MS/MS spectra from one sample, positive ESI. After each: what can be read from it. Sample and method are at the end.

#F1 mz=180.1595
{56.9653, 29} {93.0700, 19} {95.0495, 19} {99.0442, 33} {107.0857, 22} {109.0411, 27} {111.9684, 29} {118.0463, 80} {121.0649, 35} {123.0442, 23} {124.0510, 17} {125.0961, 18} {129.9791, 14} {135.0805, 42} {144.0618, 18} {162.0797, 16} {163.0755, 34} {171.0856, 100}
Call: Tentative composition C8H22NO3+. Another ion of the same compound would help confirm this. Much of the strong signal is not assigned to this ion. It comes off at 51 s.

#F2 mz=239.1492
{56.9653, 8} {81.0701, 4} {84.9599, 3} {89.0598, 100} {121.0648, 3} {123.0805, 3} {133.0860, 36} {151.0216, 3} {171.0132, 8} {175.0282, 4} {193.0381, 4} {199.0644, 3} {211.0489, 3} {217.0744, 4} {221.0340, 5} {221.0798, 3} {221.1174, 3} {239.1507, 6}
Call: [M+H]+ of C10H22O6; a weak lead is pentaethylene glycol, OCCOCCOCCOCCOCCO or something close to it. It comes off at 52 s.
Peak formulas, by exact mass: 89.0598 C4H9O2+; 239.1507 precursor
Chance of each structure for C10H22O6 [M+H]+: pentaethylene glycol, OCCOCCOCCOCCOCCO, p=0.43; 2-[2-[1-[2-(2-hydroxyethoxy)ethoxy]ethoxy]ethoxy]ethanol, CC(OCCOCCO)OCCOCCO, p=0.04; something else, p=0.53

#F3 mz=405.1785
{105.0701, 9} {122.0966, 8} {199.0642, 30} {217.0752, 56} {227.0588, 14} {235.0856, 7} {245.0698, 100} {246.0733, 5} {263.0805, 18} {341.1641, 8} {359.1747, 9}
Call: Fragments with one fitting formula: 122.0966 C8H12N+, 105.0701 C8H9+. Candidate ion formulas, none certain: C17H30N2O7P+ (score 0.17, explains 96%). It comes off at 53 s.

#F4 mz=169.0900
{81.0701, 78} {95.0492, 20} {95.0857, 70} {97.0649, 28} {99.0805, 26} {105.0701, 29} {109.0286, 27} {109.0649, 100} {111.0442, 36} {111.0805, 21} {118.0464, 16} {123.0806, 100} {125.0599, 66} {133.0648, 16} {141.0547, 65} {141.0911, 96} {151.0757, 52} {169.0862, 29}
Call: Unassigned. It comes off at 53 s.

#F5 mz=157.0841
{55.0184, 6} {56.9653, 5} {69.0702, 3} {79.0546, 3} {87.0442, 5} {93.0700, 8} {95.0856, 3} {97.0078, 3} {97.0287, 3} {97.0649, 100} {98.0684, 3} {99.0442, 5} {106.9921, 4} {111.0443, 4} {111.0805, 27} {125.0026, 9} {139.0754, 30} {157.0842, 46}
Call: Tentative composition C6H14NaO3+. A better scan would help confirm this. It comes off at 54 s.
Peak formulas, by exact mass: 55.0184 C3H3O+; 87.0442 C4H7O2+ loss of C2H7NaO; 97.0649 C6H9O+ loss of H5NaO2; 157.0842 precursor

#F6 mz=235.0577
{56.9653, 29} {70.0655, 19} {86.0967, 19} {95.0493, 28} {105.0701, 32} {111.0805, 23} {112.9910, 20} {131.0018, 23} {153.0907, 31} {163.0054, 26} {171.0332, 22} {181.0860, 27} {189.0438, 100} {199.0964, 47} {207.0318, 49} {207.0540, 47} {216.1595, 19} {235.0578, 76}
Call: Fragments with one fitting formula: 111.0805 C7H11O+, 105.0701 C8H9+, 95.0493 C6H7O+, 86.0967 C5H12N+, 70.0655 C4H8N+. It comes off at 54 s.

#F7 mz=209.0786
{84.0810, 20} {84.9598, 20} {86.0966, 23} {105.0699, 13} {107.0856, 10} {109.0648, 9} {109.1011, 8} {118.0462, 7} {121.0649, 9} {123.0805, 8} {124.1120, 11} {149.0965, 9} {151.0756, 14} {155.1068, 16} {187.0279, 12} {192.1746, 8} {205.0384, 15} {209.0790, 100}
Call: Fragments with one fitting formula: 109.1011 C8H13+, 109.0648 C7H9O+, 107.0856 C8H11+. It comes off at 56 s.

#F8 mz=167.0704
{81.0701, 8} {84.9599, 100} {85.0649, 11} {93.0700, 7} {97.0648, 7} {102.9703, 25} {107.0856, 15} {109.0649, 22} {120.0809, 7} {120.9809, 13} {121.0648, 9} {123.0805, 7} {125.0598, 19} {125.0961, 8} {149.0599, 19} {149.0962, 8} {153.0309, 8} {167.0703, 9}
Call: Ion C9H11O3+, likely [M+H]+ of C9H10O3; structure open. Much of the strong signal is not assigned to this ion. It comes off at 58 s.

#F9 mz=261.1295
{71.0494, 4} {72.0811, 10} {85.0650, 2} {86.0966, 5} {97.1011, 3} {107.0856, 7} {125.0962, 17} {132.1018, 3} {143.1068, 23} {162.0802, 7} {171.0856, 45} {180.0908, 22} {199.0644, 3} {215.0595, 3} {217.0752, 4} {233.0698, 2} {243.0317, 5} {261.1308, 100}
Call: Fragments with one fitting formula: 107.0856 C8H11+, 97.1011 C7H13+, 71.0494 C4H7O+. It comes off at 58 s.

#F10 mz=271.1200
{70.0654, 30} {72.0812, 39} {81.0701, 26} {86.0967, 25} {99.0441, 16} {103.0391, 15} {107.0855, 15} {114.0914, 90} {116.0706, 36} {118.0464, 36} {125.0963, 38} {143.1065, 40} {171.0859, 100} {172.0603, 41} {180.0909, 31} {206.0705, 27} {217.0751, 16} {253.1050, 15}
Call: Fragments with one fitting formula: 116.0706 C5H10NO2+, 114.0914 C6H12NO+, 107.0855 C8H11+, 99.0441 C5H7O2+, 86.0967 C5H12N+, 81.0701 C6H9+, 72.0812 C4H10N+, 70.0654 C4H8N+. It comes off at 59 s.

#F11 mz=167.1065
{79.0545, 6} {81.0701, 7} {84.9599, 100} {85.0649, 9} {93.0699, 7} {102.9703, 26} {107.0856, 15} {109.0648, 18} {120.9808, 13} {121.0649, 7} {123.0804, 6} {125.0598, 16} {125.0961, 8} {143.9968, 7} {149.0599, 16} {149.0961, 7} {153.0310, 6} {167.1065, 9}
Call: Ion C10H15O2+, likely [M+H]+ of C10H14O2; structure open. Much of the strong signal is not assigned to this ion. It comes off at 59 s.

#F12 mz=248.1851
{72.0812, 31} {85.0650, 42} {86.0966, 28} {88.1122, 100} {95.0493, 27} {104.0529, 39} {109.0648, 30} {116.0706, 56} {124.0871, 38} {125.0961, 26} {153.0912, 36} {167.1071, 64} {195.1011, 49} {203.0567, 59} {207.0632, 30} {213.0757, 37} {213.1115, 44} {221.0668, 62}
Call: Tentative composition C12H26NO4+. It comes off at 59 s.
Peak formulas, by exact mass: 85.0650 C5H9O+; 95.0493 C6H7O+; 109.0648 C7H9O+; 153.0912 C9H13O2+ loss of C3H13NO2; 167.1071 C10H15O2+ loss of C2H11NO2

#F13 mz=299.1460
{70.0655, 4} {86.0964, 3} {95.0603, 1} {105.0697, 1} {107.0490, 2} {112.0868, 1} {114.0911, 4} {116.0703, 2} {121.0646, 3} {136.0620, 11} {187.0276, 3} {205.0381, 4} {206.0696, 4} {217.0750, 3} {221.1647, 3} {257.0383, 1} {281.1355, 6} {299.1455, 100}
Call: Tentative composition C11H19N6O4+. It comes off at 60 s.
Peak formulas, by exact mass: 70.0655 C4H8N+; 86.0964 C5H12N+; 95.0603 C5H7N2+; 107.0490 C7H7O+; 112.0868 C5H10N3+; 114.0911 C6H12NO+; 116.0703 C5H10NO2+; 136.0620 C5H6N5+; 281.1355 C11H17N6O3+ loss of H2O; 299.1455 precursor

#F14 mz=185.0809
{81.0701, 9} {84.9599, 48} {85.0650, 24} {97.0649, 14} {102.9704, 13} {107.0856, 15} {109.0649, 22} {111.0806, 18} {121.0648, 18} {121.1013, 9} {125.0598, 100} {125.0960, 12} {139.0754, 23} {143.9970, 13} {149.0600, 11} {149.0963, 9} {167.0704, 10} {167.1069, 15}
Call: Ion C9H13O4+, likely [M+H]+ of C9H12O4; structure open. It comes off at 61 s.
Peak formulas, by exact mass: 81.0701 C6H9+; 85.0650 C5H9O+; 97.0649 C6H9O+ loss of C3H4O3; 107.0856 C8H11+ loss of CH2O4; 109.0649 C7H9O+ loss of C2H4O3; 111.0806 C7H11O+ loss of C2H2O3; 121.0648 C8H9O+ loss of CH2O2 + H2O; 125.0598 C7H9O2+ loss of C2H4O2; 139.0754 C8H11O2+ loss of CH2O2; 149.0600 C9H9O2+ loss of 2 H2O; 167.0704 C9H11O3+ loss of H2O

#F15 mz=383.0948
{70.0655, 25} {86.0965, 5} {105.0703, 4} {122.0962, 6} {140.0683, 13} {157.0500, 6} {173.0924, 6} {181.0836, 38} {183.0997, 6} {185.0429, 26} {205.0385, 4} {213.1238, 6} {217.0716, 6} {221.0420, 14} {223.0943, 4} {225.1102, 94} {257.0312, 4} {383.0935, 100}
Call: Mass differences fit C6H10O5 to 221.0420. Fragments with one fitting formula: 173.0924 C7H13N2O3+, 122.0962 C8H12N+, 70.0655 C4H8N+. It comes off at 61 s.

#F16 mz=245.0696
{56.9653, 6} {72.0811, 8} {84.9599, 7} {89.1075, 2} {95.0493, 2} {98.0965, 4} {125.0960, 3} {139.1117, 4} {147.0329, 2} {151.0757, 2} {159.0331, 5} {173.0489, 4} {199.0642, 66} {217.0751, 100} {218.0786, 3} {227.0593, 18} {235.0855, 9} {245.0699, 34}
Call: Likely metal adduct ion. It comes off at 61 s.

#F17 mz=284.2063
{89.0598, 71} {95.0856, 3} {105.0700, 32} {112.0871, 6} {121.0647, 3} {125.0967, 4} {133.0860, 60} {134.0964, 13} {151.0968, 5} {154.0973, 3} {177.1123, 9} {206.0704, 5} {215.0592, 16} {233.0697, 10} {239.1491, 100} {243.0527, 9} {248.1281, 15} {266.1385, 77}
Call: Ion C12H30NO6+, likely [M+NH4]+ of C12H26O6; structure open. A better scan would help confirm this. It comes off at 61 s.
Peak formulas, by exact mass: 89.0598 C4H9O2+; 105.0700 C8H9+; 151.0968 C6H15O4+; 239.1491 C10H23O6+ loss of C2H7N
Chance of each structure for C12H26O6 [M+NH4]+: 3,6,9,12,15-Pentaoxaheptadecan-1-ol, CCOCCOCCOCCOCCOCCO, p=0.49; something else, p=0.51

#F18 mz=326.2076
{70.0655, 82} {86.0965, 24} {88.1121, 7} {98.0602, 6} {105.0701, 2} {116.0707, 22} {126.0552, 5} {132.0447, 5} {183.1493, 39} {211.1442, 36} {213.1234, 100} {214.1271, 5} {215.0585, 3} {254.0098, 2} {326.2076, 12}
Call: [M+H]+ of C16H27N3O4; a weak lead is Ile-Pro-Pro, CCC(C)C(N)C(=O)N1CCCC1C(=O)N1CCCC1C(=O)O or something close to it. Likely class: Polypeptides. It comes off at 62 s.
Peak formulas, by exact mass: 70.0655 C4H8N+; 86.0965 C5H12N+; 88.1121 C5H14N+; 98.0602 C5H8NO+; 116.0707 C5H10NO2+; 126.0552 C6H8NO2+; 132.0447 C8H6NO+; 183.1493 C10H19N2O+; 211.1442 C11H19N2O2+; 213.1234 C10H17N2O3+; 326.2076 precursor
Chance of each structure for C16H27N3O4 [M+H]+: Ile-Pro-Pro, CCC(C)C(N)C(=O)N1CCCC1C(=O)N1CCCC1C(=O)O, p=0.56; Leu-Pro-Pro, CC(C)CC(N)C(=O)N1CCCC1C(=O)N1CCCC1C(=O)O, p=0.13; something else, p=0.31

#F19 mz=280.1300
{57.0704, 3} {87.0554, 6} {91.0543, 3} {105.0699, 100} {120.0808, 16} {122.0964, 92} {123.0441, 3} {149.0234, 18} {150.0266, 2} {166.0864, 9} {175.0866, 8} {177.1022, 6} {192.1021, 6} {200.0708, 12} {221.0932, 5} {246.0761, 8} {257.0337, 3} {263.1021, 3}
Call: [M+H]+ of C13H17N3O4; a weak lead is asparaginyl-phenylalanine, NC(=O)CC(N)C(=O)NC(Cc1ccccc1)C(=O)O or something close to it. A better scan would help confirm this. It comes off at 62 s.
Peak formulas, by exact mass: 87.0554 C3H7N2O+; 105.0699 C8H9+; 120.0808 C8H10N+; 122.0964 C8H12N+; 149.0234 C8H5O3+; 166.0864 C9H12NO2+; 175.0866 C10H11N2O+; 177.1022 C10H13N2O+; 192.1021 C11H14NO2+ loss of C2H4N2O2; 200.0708 C12H10NO2+ loss of CH8N2O2; 221.0932 C11H13N2O3+ loss of C2H5NO
Chance of each structure for C13H17N3O4 [M+H]+: asparaginyl-phenylalanine, NC(=O)CC(N)C(=O)NC(Cc1ccccc1)C(=O)O, p=0.24; something else, p=0.76

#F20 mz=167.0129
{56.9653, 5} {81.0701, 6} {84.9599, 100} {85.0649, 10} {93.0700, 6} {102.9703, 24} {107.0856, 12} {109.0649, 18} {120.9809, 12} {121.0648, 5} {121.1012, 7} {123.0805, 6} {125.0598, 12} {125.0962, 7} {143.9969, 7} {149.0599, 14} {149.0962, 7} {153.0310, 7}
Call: Probably not a sample metabolite as such: calcium adduct ion, CaC5H7N2O2+. It comes off at 62 s.

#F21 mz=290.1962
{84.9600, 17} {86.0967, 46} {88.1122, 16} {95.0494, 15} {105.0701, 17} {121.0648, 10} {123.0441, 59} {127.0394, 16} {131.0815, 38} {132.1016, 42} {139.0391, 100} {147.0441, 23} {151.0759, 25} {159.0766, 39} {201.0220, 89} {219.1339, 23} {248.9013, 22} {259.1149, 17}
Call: Fragments with one fitting formula: 88.1122 C5H14N+, 86.0967 C5H12N+. It comes off at 63 s.

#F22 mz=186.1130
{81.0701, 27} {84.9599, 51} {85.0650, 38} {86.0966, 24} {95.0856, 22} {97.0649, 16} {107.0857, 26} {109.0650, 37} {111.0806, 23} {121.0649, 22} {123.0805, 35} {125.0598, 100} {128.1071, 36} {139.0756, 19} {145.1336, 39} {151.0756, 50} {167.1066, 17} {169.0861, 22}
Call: Tentative composition C9H16NO3+. It comes off at 63 s.
Peak formulas, by exact mass: 81.0701 C6H9+; 85.0650 C5H9O+; 95.0856 C7H11+ loss of C2H5NO3; 97.0649 C6H9O+ loss of C3H7NO2; 107.0857 C8H11+ loss of CH5NO3; 109.0650 C7H9O+ loss of C2H7NO2; 111.0806 C7H11O+ loss of C2H5NO2; 121.0649 C8H9O+ loss of CH7NO2; 125.0598 C7H9O2+ loss of C2H7NO; 139.0756 C8H11O2+ loss of CH5NO; 151.0756 C9H11O2+ loss of H2O + NH3; 169.0861 C9H13O3+ loss of NH3

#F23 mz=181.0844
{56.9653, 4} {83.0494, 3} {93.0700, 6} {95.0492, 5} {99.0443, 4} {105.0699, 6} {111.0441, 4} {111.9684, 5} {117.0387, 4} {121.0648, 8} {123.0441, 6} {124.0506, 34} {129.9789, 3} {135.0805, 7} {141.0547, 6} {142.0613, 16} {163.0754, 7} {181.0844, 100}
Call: Tentative composition C8H14NaO3+. This spectrum alone may not be enough to confirm it. It comes off at 64 s.

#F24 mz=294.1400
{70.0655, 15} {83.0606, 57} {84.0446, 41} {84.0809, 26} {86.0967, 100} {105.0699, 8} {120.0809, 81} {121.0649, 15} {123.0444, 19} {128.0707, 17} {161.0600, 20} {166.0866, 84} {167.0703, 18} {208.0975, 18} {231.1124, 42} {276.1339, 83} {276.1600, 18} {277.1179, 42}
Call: Fragments with one fitting formula: 86.0967 C5H12N+, 84.0809 C5H10N+, 84.0446 C4H6NO+, 83.0606 C4H7N2+, 70.0655 C4H8N+. It comes off at 64 s.

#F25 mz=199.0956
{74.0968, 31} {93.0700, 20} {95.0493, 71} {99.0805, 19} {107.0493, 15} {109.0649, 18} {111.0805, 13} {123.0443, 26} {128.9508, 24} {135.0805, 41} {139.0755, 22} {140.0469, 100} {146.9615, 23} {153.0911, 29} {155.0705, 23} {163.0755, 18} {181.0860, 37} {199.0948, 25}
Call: Ion C10H15O4+, likely [M+H]+ of C10H14O4; structure open. A better scan would help confirm this. It comes off at 64 s.
Peak formulas, by exact mass: 93.0700 C7H9+; 95.0493 C6H7O+; 99.0805 C6H11O+; 107.0493 C7H7O+ loss of C3H8O3; 109.0649 C7H9O+ loss of C3H6O3; 111.0805 C7H11O+ loss of C3H4O3; 123.0443 C7H7O2+ loss of C3H8O2; 135.0805 C9H11O+ loss of CH2O2 + H2O; 139.0755 C8H11O2+ loss of C2H4O2; 140.0469 C7H8O3+•; 153.0911 C9H13O2+ loss of CH2O2; 155.0705 C8H11O3+ loss of C2H4O; 163.0755 C10H11O2+ loss of 2 H2O; 181.0860 C10H13O3+ loss of H2O; 199.0948 precursor
Chance of each structure for C10H14O4 [M+H]+: 1-(2-methyl-5-oxooxolan-2-yl)pentane-1,4-dione, CC(=O)CCC(=O)C1(C)CCC(=O)O1, p=0.18; CC1C2OC3(C)CC(=O)C1CC3(O)O2, p=0.05; decane-2,3,8,9-tetrone, CC(=O)C(=O)CCCCC(=O)C(C)=O, p=0.03; 2-(3-carboxy-2-hydroxypropyl)-3-methyl-2-cyclopentenone, CC1=C(CC(O)CC(=O)O)C(=O)CC1, p=0.03; something else, p=0.71

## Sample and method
Sample origin: Homo sapiens
Acquired on: Q Exactive
Clinical group: healthy
Extract: ethanol-water (9:1)
Method: C18 positive ESI, Q Exactive
Material: vagina
Title: Amerindians UrbanizationGradient
Tags: feces, urine, skin, urban
Accession: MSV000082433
